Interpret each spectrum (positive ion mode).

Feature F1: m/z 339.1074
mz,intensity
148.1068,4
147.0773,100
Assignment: Reads as siloxane background ion. A better scan would help confirm this. Estimated probability 0.93. Retention 1111 s. Collision energy 35.

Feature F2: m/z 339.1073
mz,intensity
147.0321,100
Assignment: Reads as siloxane background ion. A better scan would help confirm this. Estimated probability 0.93. Retention 1114 s. Collision energy 35.

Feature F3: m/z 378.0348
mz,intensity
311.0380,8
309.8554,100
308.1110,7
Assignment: Reads as inorganic or metal-containing ion. A better scan would help confirm this. Estimated probability 0.78. Retention 1071 s. Collision energy 35.

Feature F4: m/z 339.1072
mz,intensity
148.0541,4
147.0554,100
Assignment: Reads as siloxane background ion. A better scan would help confirm this. Estimated probability 0.93. Retention 1113 s. Collision energy 35.

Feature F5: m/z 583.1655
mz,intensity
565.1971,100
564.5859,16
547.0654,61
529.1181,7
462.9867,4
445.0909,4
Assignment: Ion formula probably C26H31O15+. This ion alone may not settle the call. Some main peaks are unassigned, so the spectrum may be mixed. Retention 1097 s. Collision energy 35.

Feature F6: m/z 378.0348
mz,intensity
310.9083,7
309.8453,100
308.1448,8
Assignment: Reads as inorganic or metal-containing ion. A better scan would help confirm this. Estimated probability 0.78. Retention 1107 s. Collision energy 35.

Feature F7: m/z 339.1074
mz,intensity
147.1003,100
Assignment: Reads as siloxane background ion. A better scan would help confirm this. Estimated probability 0.93. Retention 1108 s. Collision energy 35.

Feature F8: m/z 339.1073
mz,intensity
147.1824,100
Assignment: Reads as siloxane background ion. A better scan would help confirm this. Estimated probability 0.93. Retention 1114 s. Collision energy 35.

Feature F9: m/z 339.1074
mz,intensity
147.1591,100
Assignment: Reads as siloxane background ion. A better scan would help confirm this. Estimated probability 0.93. Retention 1110 s. Collision energy 35.

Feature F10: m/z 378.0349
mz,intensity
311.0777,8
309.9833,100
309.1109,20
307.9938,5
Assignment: Reads as inorganic or metal-containing ion. A better scan would help confirm this. Estimated probability 0.78. Retention 1067 s. Collision energy 35.

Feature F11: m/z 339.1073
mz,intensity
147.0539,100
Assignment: Reads as siloxane background ion. A better scan would help confirm this. Estimated probability 0.93. Retention 1115 s. Collision energy 35.

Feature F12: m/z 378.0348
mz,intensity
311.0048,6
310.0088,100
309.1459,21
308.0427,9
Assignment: Reads as inorganic or metal-containing ion. A better scan would help confirm this. Estimated probability 0.78. Retention 1113 s. Collision energy 35.

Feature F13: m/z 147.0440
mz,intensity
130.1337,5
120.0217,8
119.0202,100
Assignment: Ion formula probably C9H7O2+. A better scan would help confirm this. Some main peaks are unassigned, so the spectrum may be mixed. Retention 1111 s. Collision energy 35.

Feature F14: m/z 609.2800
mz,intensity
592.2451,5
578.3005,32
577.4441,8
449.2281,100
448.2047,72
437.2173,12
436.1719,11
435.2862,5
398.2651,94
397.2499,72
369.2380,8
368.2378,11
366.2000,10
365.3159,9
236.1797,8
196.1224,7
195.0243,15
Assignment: [M+H]+ of C33H40N2O9; probably Reserpine, COC(=O)C1C2CC3c4[nH]c5cc(OC)ccc5c4CCN3CC2CC(OC(=O)c2cc(OC)c(OC)c(OC)c2)C1OC or a near isomer. A better scan would help confirm this. Estimated probability 0.81. Retention 1087 s. Collision energy 35.
Ranked candidates for C33H40N2O9 [M+H]+: Reserpine, COC(=O)C1C2CC3c4[nH]c5cc(OC)ccc5c4CCN3CC2CC(OC(=O)c2cc(OC)c(OC)c(OC)c2)C1OC (0.26) | Methoserpidine, COC(=O)C1C2CC3c4[nH]c5ccc(OC)cc5c4CCN3CC2CC(OC(=O)c2cc(OC)c(OC)c(OC)c2)C1OC (0.12) | COC(=O)C1=C(OC)C(OC(=O)c2cc(OC)c(OC)c(OC)c2)CC2CN3CCC4c5ccc(OC)cc5NC4C3CC12 (0.03) | none of these (0.59)
Peak assignments: 368.2378 C27H30N+ | 369.2380 C19H33N2O5+ | 437.2173 C23H33O8+

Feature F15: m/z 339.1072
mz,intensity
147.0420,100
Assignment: Reads as siloxane background ion. A better scan would help confirm this. Estimated probability 0.93. Retention 1112 s. Collision energy 35.

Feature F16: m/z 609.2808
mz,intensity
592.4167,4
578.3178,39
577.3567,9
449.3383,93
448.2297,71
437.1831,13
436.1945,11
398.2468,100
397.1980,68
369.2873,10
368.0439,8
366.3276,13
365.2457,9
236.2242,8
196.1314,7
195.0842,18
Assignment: [M+H]+ of C33H40N2O9; best candidate, uncertain: Reserpine, COC(=O)C1C2CC3c4[nH]c5cc(OC)ccc5c4CCN3CC2CC(OC(=O)c2cc(OC)c(OC)c(OC)c2)C1OC. A better scan would help confirm this. Estimated probability 0.52. Retention 1063 s. Collision energy 35.
Ranked candidates for C33H40N2O9 [M+H]+: Reserpine, COC(=O)C1C2CC3c4[nH]c5cc(OC)ccc5c4CCN3CC2CC(OC(=O)c2cc(OC)c(OC)c(OC)c2)C1OC (0.52) | Methoserpidine, COC(=O)C1C2CC3c4[nH]c5ccc(OC)cc5c4CCN3CC2CC(OC(=O)c2cc(OC)c(OC)c(OC)c2)C1OC (0.05) | none of these (0.43)
Peak assignments: 196.1314 C11H18NO2+ | 398.2468 C28H32NO+ | 436.1945 C22H30NO8+

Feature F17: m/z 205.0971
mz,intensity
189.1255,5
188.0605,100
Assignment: Ion formula probably C11H13N2O2+. A better scan would help confirm this. Some main peaks are unassigned, so the spectrum may be mixed. Retention 1035 s. Collision energy 35.

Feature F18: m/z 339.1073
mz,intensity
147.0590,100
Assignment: Reads as siloxane background ion. A better scan would help confirm this. Estimated probability 0.93. Retention 1107 s. Collision energy 35.

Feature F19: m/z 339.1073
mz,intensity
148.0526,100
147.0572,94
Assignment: Reads as siloxane background ion. A better scan would help confirm this. Estimated probability 0.93. Retention 1117 s. Collision energy 35.

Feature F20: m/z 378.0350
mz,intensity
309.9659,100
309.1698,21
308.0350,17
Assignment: Reads as inorganic or metal-containing ion. A better scan would help confirm this. Estimated probability 0.78. Retention 1045 s. Collision energy 35.

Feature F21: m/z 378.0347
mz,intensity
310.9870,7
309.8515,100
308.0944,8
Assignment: Reads as inorganic or metal-containing ion. A better scan would help confirm this. Estimated probability 0.78. Retention 1024 s. Collision energy 35.

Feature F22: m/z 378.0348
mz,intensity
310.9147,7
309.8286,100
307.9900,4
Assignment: Reads as inorganic or metal-containing ion. A better scan would help confirm this. Estimated probability 0.78. Retention 1039 s. Collision energy 35.

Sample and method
Listed for the study as a whole: Jatropha curcas, blank sample
MS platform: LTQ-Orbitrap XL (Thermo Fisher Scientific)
Sample metadata: tissue: fruit; isolate: KDRI2022_SE15_JC0003; dev stage: stage 3; organism: Jatropha curcas
Dataset: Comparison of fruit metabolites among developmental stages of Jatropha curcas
